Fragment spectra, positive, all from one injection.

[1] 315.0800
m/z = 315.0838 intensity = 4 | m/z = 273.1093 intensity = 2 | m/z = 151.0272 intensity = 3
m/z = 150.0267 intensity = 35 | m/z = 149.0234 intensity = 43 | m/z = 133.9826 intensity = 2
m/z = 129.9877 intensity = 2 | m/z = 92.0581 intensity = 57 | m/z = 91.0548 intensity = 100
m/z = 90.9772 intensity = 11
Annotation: Small ions: 91.0548 C7H7+. Ranked ion formulas (unconfirmed): C10H16N2NaO8+ 0.45. RT = 2.6 min

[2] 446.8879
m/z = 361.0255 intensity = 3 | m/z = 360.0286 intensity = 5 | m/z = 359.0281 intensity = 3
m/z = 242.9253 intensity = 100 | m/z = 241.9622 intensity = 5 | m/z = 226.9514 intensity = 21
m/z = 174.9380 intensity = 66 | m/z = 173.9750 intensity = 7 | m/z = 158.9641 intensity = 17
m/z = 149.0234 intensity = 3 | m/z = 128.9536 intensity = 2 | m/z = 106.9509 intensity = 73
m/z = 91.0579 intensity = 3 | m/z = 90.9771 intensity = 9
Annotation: Reads as inorganic or metal-containing ion. RT = 2.7 min

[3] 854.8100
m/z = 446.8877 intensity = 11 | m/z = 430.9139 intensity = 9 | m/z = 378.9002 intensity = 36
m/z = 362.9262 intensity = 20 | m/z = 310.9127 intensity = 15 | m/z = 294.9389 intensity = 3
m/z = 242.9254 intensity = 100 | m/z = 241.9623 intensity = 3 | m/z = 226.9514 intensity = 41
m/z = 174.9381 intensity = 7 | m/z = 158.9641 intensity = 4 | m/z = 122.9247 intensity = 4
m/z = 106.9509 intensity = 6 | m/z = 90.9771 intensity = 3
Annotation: Likely salt cluster ion: C12H12O24Na12K+. RT = 2.8 min

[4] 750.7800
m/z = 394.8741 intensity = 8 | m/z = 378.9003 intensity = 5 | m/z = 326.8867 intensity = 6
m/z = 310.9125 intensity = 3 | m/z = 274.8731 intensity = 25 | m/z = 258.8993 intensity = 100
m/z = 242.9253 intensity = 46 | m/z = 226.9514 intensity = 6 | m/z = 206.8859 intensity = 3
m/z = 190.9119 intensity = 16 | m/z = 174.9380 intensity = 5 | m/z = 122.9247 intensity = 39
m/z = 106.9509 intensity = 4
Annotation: Likely salt cluster ion: C8H12O18Cl2Na9K2+. RT = 2.9 min

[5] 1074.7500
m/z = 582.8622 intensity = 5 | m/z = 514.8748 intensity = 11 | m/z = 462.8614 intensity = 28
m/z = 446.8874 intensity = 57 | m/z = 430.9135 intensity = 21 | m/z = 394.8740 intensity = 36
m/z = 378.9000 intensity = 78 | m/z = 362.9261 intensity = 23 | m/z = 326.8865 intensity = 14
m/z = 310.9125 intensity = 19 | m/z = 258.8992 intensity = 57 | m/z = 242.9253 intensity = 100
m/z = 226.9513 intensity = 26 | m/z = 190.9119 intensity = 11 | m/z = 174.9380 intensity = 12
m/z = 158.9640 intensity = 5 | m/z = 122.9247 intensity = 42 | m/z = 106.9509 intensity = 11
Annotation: Likely salt cluster ion: C12H19O31P2Na12K2+. RT = 2.9 min

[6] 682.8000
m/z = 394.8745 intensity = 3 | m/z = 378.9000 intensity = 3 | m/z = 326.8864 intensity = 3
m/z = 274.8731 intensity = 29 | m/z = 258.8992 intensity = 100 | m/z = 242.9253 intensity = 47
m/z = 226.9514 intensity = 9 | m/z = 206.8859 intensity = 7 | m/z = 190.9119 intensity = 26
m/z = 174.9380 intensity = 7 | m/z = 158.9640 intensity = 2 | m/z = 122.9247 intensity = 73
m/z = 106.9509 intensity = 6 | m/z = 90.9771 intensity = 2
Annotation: Reads as inorganic or metal-containing ion. RT = 3.0 min

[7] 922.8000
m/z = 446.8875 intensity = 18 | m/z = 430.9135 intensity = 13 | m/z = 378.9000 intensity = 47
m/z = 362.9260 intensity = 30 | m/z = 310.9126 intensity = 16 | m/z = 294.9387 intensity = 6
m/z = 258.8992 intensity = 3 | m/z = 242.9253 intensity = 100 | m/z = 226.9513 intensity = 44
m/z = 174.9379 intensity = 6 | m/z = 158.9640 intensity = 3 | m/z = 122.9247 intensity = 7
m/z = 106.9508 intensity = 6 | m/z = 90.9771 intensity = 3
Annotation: Likely salt cluster ion: C13H9O22F6Na11K+. RT = 3.1 min

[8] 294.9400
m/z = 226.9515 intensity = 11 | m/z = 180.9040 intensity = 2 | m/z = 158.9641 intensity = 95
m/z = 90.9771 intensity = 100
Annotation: Reads as inorganic or metal-containing ion. RT = 3.1 min

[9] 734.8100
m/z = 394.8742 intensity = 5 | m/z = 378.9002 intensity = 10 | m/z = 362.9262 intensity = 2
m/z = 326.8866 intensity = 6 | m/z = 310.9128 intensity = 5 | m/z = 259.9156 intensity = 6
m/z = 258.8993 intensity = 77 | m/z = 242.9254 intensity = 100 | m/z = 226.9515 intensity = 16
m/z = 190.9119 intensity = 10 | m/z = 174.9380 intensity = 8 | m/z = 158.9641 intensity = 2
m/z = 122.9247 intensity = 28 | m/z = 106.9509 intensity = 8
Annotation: Likely salt cluster ion: C10O10F15Na4K2+. RT = 3.1 min

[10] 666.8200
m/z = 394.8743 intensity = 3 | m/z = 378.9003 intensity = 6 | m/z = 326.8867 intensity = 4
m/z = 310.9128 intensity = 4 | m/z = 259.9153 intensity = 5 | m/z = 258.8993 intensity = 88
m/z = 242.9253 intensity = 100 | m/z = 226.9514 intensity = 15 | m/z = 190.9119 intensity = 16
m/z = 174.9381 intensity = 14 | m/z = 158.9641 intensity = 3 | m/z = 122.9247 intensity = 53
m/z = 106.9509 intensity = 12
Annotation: Reads as inorganic or metal-containing ion. RT = 3.1 min

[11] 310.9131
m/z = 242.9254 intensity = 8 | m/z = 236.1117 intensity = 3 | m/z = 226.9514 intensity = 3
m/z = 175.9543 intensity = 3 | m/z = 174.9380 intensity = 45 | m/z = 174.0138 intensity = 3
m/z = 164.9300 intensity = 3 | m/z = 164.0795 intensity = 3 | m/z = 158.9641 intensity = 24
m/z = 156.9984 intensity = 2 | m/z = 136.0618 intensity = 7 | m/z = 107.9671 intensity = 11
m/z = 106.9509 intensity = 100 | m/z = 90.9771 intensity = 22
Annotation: Reads as inorganic or metal-containing ion. RT = 3.1 min

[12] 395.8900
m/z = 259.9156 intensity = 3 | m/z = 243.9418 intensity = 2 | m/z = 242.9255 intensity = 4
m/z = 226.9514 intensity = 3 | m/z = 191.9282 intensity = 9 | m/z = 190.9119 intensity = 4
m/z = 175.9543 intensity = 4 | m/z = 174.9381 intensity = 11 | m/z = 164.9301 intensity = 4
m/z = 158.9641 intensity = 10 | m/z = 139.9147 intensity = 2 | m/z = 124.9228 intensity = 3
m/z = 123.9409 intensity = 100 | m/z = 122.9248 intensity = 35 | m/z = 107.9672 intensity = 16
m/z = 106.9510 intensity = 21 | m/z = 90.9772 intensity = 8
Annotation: Reads as inorganic or metal-containing ion. RT = 3.2 min

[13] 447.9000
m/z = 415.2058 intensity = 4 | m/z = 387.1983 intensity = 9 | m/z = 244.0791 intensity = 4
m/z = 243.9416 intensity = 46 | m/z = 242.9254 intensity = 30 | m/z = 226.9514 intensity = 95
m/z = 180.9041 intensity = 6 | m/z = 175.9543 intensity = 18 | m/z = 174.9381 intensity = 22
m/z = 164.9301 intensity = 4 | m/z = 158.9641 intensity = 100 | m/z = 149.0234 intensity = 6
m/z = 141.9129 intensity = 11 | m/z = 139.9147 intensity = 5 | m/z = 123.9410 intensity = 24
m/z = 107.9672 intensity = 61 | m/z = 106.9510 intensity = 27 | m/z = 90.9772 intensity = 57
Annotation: Reads as inorganic or metal-containing ion. RT = 3.2 min

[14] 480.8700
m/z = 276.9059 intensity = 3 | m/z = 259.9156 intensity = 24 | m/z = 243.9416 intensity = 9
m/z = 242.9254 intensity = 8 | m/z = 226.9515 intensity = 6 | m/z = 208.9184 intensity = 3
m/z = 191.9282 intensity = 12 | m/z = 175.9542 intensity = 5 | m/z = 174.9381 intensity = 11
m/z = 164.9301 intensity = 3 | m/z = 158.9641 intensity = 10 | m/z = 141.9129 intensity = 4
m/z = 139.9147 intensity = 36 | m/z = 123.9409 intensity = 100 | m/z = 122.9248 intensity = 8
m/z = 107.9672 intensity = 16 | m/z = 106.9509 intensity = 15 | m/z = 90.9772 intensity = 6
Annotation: Reads as inorganic or metal-containing ion. RT = 3.2 min

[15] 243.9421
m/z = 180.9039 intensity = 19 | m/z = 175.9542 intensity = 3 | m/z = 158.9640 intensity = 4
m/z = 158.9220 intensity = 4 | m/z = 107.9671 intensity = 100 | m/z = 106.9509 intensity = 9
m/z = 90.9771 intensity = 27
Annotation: Reads as inorganic or metal-containing ion. RT = 3.2 min

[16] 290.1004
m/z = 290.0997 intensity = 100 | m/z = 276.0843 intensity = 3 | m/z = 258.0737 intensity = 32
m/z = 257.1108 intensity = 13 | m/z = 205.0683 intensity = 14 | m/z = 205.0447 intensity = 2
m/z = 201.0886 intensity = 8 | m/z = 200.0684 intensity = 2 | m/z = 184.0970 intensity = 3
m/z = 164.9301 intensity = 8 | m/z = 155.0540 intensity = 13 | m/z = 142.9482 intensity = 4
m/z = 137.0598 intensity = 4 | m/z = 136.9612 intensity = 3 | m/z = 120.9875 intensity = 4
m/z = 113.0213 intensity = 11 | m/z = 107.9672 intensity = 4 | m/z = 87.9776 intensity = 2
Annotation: Neutral losses: CH4O to 258.0737. RT = 3.2 min

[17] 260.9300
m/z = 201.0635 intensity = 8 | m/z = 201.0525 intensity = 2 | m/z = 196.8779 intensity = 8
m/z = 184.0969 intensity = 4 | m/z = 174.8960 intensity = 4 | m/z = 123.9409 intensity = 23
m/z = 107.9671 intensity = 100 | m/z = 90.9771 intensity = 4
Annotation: Reads as inorganic or metal-containing ion. RT = 3.3 min

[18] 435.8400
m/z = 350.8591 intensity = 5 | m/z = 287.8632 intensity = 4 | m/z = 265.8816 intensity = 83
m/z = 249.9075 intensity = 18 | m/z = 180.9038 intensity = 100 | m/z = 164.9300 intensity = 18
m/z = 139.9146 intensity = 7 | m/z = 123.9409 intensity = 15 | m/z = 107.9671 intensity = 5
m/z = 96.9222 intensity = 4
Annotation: Reads as inorganic or metal-containing ion. RT = 3.3 min

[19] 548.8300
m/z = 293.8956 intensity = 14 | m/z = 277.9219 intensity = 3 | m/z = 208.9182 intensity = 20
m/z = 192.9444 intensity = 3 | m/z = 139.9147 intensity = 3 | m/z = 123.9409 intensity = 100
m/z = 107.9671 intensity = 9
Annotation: Reads as inorganic or metal-containing ion. RT = 3.3 min

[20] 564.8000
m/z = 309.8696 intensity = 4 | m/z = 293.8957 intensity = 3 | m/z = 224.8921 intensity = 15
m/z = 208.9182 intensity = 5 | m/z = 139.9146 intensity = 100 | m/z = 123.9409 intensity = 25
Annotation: Reads as inorganic or metal-containing ion. RT = 3.3 min

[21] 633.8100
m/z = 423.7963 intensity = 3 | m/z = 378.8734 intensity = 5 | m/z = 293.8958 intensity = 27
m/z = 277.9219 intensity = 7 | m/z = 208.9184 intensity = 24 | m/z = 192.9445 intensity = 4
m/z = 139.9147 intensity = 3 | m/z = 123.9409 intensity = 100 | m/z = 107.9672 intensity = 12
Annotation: Reads as inorganic or metal-containing ion. RT = 3.3 min

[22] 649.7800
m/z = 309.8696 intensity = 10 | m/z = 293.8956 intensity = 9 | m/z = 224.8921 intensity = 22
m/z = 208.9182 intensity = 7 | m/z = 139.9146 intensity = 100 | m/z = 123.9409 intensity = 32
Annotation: Reads as inorganic or metal-containing ion. RT = 3.3 min

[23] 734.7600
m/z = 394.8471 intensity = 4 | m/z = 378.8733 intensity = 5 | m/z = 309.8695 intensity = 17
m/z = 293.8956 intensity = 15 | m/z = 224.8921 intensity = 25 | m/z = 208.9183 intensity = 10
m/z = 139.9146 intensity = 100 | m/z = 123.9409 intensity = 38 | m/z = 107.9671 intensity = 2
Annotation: Likely salt cluster ion: N8O24Na7K2+. RT = 3.4 min

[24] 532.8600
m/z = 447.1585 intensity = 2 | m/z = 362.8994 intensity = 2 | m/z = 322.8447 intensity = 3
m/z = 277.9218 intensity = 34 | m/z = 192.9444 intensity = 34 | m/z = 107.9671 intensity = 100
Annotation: Reads as inorganic or metal-containing ion. RT = 3.4 min

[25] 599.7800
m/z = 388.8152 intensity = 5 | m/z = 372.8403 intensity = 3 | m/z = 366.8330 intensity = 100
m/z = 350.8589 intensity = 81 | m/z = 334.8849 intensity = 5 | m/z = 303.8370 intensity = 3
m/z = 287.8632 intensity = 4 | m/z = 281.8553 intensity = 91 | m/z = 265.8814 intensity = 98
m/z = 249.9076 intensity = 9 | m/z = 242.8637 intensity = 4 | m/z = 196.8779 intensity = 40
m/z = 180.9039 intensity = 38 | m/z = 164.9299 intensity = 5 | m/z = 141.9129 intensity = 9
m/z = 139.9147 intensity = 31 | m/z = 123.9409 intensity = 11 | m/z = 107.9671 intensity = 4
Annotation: Reads as inorganic or metal-containing ion. RT = 3.4 min

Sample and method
Organism: Aspergillus nidulans
Mass spectrometer: Q Exactive
Preparation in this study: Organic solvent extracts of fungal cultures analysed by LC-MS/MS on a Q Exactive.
Genotype: wild type
Extract: organic solvent extract
Strain: FGSC A4
Study: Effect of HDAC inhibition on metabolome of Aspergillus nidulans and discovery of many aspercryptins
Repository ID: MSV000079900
